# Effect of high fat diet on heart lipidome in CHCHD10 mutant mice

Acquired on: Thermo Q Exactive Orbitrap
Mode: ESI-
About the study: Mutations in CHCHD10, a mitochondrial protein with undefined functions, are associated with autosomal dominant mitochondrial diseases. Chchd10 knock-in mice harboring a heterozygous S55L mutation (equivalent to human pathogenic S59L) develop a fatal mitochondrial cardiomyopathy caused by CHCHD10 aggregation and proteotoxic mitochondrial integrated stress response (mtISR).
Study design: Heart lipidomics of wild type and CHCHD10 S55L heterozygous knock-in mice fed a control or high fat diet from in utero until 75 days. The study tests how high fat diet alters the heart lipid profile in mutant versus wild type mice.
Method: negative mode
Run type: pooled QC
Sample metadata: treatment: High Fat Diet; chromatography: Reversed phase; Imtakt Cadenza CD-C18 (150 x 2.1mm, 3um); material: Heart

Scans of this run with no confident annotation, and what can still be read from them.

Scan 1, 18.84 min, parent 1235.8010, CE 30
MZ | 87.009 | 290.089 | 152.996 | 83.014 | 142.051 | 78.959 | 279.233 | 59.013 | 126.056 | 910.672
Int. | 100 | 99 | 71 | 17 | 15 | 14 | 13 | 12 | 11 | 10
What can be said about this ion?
Tentative composition C63H115N2O21-.
Peaks: 290.089 = C11H16NO8- | 279.233 = C18H31O2- | 142.051 = C6H8NO3- | 126.056 = C6H8NO2- | 87.009 = C3H3O3- | 83.014 = C4H3O2- | 59.013 = C2H3O2-

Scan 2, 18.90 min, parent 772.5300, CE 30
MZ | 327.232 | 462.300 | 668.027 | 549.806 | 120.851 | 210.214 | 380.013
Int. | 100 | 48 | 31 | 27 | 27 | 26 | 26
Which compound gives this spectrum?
Likely formula C45H76NO7P ([M-H]-, ion C45H75NO7P-). Class: Glycerophospholipids. This scan alone may not settle the call.
Peaks: 462.300 = C23H45NO6P- | 327.232 = C22H31O2-

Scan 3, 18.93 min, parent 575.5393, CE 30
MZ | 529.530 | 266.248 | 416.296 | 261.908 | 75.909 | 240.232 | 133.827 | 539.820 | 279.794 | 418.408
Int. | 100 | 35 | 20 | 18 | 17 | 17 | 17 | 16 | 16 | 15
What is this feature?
Likely inorganic or metal-containing ion.

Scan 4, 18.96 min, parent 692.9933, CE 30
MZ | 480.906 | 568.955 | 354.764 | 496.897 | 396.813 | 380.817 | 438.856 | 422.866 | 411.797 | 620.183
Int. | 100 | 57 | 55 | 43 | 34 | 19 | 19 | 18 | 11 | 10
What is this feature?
Likely inorganic or metal-containing ion.

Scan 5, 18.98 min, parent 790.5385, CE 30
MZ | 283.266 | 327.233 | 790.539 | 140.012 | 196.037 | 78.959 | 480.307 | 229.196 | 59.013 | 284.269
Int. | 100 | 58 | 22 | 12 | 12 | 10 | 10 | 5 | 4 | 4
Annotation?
The ion is C45H77NO8P-.

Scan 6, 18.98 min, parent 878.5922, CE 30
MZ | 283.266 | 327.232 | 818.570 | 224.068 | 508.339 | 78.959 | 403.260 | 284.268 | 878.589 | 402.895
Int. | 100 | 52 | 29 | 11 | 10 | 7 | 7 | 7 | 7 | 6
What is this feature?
The ion is C49H85NO10P-.

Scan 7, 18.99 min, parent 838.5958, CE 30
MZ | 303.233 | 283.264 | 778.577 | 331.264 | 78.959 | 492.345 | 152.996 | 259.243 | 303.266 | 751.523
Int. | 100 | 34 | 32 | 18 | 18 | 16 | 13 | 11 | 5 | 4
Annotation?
Likely formula C46H84NO7P ([M+HCOO]-, ion C47H85NO9P-). Class: Glycerophospholipids.
Peaks: 778.577 = C45H81NO7P- loss of C2H4O2 | 492.345 = C25H51NO6P- | 331.264 = C22H35O2- | 303.233 = C20H31O2- | 283.264 = C18H35O2- | 259.243 = C19H31- | 152.996 = C3H6O5P- | 78.959 = O3P-

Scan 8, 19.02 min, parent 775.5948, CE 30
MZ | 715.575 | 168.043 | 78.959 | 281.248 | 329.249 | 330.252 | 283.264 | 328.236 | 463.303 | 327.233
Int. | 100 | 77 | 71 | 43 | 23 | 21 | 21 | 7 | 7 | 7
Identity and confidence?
Probably SM 36:1;O2, C41H83N2O6P, as [M+HCOO]-. The spectrum may be mixed.
Peaks: 715.575 = C40H80N2O6P- loss of C2H4O2 | 329.249 = C22H33O2- | 327.233 = C22H31O2- | 283.264 = C18H35O2- | 281.248 = C18H33O2- | 168.043 = C4H11NO4P- | 78.959 = O3P-

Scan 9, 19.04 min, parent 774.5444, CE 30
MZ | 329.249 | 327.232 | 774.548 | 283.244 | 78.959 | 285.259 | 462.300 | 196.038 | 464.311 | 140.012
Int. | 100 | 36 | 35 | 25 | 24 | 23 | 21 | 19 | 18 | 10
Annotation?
Likely formula C45H78NO7P ([M-H]-, ion C45H77NO7P-). Class: Glycerophospholipids.
Peaks: 774.548 = precursor | 462.300 = C23H45NO6P- | 329.249 = C22H33O2- | 327.232 = C22H31O2- | 285.259 = C21H33- | 283.244 = C21H31- | 196.038 = C5H11NO5P- | 140.012 = C2H7NO4P- | 78.959 = O3P-

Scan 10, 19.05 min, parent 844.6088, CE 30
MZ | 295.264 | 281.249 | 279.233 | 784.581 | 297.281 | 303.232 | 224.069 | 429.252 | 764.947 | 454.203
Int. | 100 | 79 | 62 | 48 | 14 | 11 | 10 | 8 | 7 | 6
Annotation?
Tentative composition C46H87NO10P-.
Peaks: 303.232 = C20H31O2- | 295.264 = C19H35O2- | 281.249 = C18H33O2- | 279.233 = C18H31O2- | 224.069 = C7H15NO5P-

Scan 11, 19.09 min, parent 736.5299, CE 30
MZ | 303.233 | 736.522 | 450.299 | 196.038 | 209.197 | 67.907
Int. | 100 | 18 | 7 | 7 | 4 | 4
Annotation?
Likely formula C42H76NO7P ([M-H]-, ion C42H75NO7P-). Class: Glycerophospholipids.
Peaks: 736.522 = precursor | 450.299 = C22H45NO6P- | 303.233 = C20H31O2- | 196.038 = C5H11NO5P-

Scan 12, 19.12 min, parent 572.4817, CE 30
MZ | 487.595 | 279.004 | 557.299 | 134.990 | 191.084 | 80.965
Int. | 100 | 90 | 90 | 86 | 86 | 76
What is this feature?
The ion is C34H67ClNO3-. This ion alone may not settle the call. Some main peaks are unassigned, so the spectrum may be mixed.

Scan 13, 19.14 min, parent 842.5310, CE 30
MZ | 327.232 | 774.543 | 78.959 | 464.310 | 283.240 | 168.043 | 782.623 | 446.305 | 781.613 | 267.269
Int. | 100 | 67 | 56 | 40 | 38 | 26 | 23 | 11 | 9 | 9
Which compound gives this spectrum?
Probably PE O-40:7, C45H78NO7P, as [M-H+HCOONa]-. This ion alone may not settle the call.
Peaks: 327.232 = C22H31O2- | 267.269 = C18H35O- | 78.959 = O3P-

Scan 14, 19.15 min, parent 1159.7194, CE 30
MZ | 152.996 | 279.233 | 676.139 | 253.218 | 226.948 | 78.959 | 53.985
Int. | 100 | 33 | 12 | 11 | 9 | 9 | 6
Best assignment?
Tentative composition C61H109O16P2-. Class: Glycerophospholipids.
Chance of each structure for C61H110O16P2 [M-H]-: CCCCCC=CCC=CCCCCCCCC(=O)OCC(O)COP(=O)(O)OCC(O)COP(=O)(O)OCC(COC(=O)CCCCCCCC=CCC=CCCCCC)OC(=O)CCCCCCCC=CCCCCCC (0.10) | CCCCCC=CCC=CCCCCCCCC(=O)OCC(O)COP(=O)(O)OCC(O)COP(=O)(O)OCC(COC(=O)CCCCCCCC=CCCCCCC)OC(=O)CCCCCCCC=CCC=CCCCCC (0.06) | CCCCCC=CCC=CCCCCCCCC(=O)OCC(COP(=O)(O)OCC(O)COP(=O)(O)OCC(O)COC(=O)CCCCCCCC=CCCCCCC)OC(=O)CCCCCCCC=CCC=CCCCCC (0.05) | none of these (0.79)
Peaks: 279.233 = C18H31O2- | 253.218 = C16H29O2- | 152.996 = C3H6O5P- | 78.959 = O3P-

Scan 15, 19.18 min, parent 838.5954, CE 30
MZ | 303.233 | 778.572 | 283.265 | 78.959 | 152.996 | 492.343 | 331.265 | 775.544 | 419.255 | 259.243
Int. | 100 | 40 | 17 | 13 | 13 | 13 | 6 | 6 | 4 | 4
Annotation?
Likely formula C46H84NO7P ([M+HCOO]-, ion C47H85NO9P-). Class: Glycerophospholipids.
Peaks: 331.265 = C22H35O2- | 303.233 = C20H31O2- | 283.265 = C18H35O2- | 152.996 = C3H6O5P- | 78.959 = O3P-

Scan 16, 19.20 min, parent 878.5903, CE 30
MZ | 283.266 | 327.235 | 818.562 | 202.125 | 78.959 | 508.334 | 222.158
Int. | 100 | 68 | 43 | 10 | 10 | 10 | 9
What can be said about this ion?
Tentative composition C49H85NO10P-. This scan alone may not settle the call.

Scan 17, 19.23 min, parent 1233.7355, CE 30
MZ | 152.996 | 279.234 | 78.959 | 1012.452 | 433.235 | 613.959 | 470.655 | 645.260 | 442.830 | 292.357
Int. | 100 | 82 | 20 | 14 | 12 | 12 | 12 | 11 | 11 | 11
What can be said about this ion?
Tentative composition C67H111O16P2-. This scan alone may not settle the call.

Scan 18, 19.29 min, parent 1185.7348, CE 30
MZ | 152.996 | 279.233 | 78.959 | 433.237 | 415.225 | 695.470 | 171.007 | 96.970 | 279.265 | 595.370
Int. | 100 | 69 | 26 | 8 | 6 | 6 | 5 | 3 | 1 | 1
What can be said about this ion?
Likely formula C63H112O16P2 ([M-H]-, ion C63H111O16P2-). Class: Glycerophospholipids.
Chance of each structure for C63H112O16P2 [M-H]-: CCCCCC=CCC=CCCCCCCCC(=O)OCC(O)COP(=O)(O)OCC(O)COP(=O)(O)OCC(COC(=O)CCCCCCCC=CCC=CCCCCC)OC(=O)CCCCCCCC=CCC=CCCCCC (0.43) | 1,2,2'-trilinoleoyl-,1'-monolysocardiolipin, CCCCCC=CCC=CCCCCCCCC(=O)OCC(COP(=O)(O)OCC(O)COP(=O)(O)OCC(CO)OC(=O)CCCCCCCC=CCC=CCCCCC)OC(=O)CCCCCCCC=CCC=CCCCCC (0.15) | none of these (0.42)
Peaks: 433.237 = C28H33O4- | 415.225 = C21H36O6P- | 279.233 = C18H31O2- | 171.007 = C3H8O6P- | 152.996 = C3H6O5P- | 78.959 = O3P-

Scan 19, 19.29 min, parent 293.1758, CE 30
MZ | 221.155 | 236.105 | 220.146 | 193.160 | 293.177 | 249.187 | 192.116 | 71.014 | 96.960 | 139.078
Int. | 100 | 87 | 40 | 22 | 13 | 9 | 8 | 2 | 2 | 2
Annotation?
Likely CC(C)(C)C1=CC(O)(CCC(=O)O)C=C(C(C)(C)C)C1=O or a close isomer (C17H26O4, [M-H]-). Class: Prenol lipids.
Chance of each structure for C17H26O4 [M-H]-: CC(C)(C)C1=CC(O)(CCC(=O)O)C=C(C(C)(C)C)C1=O (0.46) | none of these (0.54)
Peaks: 293.177 = precursor | 249.187 = C16H25O2- loss of CO2 | 236.105 = C13H16O4-• | 221.155 = C14H21O2- loss of C3H4O2 | 220.146 = C14H20O2-• | 193.160 = C13H21O-

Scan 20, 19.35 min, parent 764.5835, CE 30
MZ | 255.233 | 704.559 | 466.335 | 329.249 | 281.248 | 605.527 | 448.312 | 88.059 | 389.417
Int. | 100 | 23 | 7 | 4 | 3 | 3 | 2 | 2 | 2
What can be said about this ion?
Likely formula C40H82NO7P ([M+HCOO]-, ion C41H83NO9P-). Class: Glycerophospholipids.
Peaks: 704.559 = C39H79NO7P- loss of C2H4O2 | 329.249 = C22H33O2- | 255.233 = C16H31O2-

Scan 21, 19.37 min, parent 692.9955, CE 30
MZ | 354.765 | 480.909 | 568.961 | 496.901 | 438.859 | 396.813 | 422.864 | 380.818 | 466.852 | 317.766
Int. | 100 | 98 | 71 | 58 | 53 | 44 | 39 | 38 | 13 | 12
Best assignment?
Likely inorganic or metal-containing ion.

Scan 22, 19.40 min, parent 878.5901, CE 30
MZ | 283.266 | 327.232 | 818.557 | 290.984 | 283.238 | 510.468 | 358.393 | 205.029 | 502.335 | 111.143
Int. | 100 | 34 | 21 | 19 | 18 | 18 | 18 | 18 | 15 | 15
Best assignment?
The ion is C47H86NNaO10P-. This ion alone may not settle the call.

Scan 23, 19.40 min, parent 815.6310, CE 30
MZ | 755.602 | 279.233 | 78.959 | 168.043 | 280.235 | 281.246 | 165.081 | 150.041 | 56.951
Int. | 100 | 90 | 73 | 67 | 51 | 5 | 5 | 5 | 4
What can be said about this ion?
The ion is C45H88N2O8P-. Class: Sphingolipids.
Peaks: 279.233 = C18H31O2- | 168.043 = C4H11NO4P- | 150.041 = C4H8NO5- | 78.959 = O3P-

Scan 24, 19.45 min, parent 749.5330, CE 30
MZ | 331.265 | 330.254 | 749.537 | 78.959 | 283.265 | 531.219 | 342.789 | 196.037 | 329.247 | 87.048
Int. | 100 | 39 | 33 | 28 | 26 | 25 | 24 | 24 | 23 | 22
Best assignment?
Probably PE O-38:6, C43H76NO7P, as [M-H]-. What was isolated is the M+1 isotope of that ion.

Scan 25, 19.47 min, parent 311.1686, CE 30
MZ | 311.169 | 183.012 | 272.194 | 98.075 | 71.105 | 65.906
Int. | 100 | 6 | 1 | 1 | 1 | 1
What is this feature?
Likely formula C17H28O3S ([M-H]-, ion C17H27O3S-). This scan alone may not settle the call.
Chance of each structure for C17H28O3S [M-H]-: C11-LAS, CCCCCCC(CCCC)c1ccc(S(=O)(=O)O)cc1 (0.17) | 4-undecan-3-ylbenzenesulfonic acid, CCCCCCCCC(CC)c1ccc(S(=O)(=O)O)cc1 (0.05) | 4-undecylbenzenesulfonic acid, CCCCCCCCCCCc1ccc(S(=O)(=O)O)cc1 (0.03) | none of these (0.75)
Peaks: 311.169 = precursor | 183.012 = C8H7O3S-

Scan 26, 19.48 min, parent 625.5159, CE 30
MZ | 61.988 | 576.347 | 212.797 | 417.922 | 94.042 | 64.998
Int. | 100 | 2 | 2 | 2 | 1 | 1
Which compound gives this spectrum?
Tentative formulas, best first: C36H69N2O6- (score 0.50, explains 69%). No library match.

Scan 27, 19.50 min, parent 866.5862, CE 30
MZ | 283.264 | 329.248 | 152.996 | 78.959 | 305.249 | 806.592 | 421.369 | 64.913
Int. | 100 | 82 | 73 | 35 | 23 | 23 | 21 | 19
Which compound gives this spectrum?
Tentative composition C45H86O13P-. Class: Glycerophospholipids. What was isolated is the M+1 isotope of that ion.

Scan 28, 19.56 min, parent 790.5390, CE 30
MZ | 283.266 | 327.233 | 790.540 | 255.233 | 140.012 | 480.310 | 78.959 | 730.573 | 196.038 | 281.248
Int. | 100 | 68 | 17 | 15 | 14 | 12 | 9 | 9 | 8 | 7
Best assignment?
The ion is C45H77NO8P-. Class: Glycerophospholipids.
Peaks: 790.540 = precursor | 480.310 = C23H47NO7P- | 327.233 = C22H31O2- | 281.248 = C18H33O2- | 255.233 = C16H31O2- | 196.038 = C5H11NO5P- | 140.012 = C2H7NO4P- | 78.959 = O3P-

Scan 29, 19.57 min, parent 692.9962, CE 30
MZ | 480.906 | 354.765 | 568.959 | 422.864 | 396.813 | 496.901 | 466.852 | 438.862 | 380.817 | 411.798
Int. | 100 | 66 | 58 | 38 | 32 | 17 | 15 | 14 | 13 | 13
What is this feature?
Likely inorganic or metal-containing ion.

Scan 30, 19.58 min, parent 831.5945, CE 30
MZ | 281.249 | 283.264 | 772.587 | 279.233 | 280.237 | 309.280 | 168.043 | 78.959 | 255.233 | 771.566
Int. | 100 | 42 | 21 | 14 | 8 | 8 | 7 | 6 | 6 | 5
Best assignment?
[M+HCOO]- of PC 36:2, C44H84NO8P. What was isolated is the M+1 isotope of that ion.
